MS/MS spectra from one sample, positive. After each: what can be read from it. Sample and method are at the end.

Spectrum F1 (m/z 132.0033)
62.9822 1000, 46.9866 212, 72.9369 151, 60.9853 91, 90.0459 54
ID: Reads as inorganic or metal-containing ion. tR 79 s.

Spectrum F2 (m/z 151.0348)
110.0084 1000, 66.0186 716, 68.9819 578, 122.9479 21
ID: Best ion formula, uncertain: C3H7N2O5+. Another ion of the same compound would help confirm this. tR 80 s.
Peak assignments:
110.0084 CH4NO5+

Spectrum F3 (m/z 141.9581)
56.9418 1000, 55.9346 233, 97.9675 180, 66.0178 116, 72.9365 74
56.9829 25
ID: Reads as inorganic or metal-containing ion. tR 80 s.

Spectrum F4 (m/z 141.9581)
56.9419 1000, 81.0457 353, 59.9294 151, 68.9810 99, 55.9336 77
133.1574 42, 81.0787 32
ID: Reads as inorganic or metal-containing ion. tR 80 s.

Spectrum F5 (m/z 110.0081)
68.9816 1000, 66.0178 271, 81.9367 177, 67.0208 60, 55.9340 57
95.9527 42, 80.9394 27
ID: Reads as inorganic or metal-containing ion. tR 81 s.

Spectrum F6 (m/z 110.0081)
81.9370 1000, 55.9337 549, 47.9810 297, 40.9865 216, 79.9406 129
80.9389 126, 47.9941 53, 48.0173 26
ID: Reads as inorganic or metal-containing ion. tR 82 s.

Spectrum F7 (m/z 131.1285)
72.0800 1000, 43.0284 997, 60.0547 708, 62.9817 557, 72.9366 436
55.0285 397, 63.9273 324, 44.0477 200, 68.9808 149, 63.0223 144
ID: [M+H]+ of C5H14N4; best candidate, uncertain: Agmatine, N=C(N)NCCCCN. A better scan would help confirm this. tR 82 s.
Peak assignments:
72.0800 C4H10N+
55.0285 C2H3N2+
Candidates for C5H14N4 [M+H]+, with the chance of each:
Agmatine, N=C(N)NCCCCN, p=70%
2-(3-aminobutyl)guanidine, CC(N)CCN=C(N)N, p=4%
other, p=26%

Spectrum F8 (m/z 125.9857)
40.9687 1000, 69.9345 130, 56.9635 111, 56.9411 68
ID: Reads as inorganic or metal-containing ion. tR 83 s.

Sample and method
Organism: Aspergillus section Flavi
Mass spectrometer: Agilent Quadrupole Time-of-Flight LC/MS
Time: 7 days
Extract: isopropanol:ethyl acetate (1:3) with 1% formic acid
Medium: Czapek yeast agar (CYA)
Material: agar culture plugs
Data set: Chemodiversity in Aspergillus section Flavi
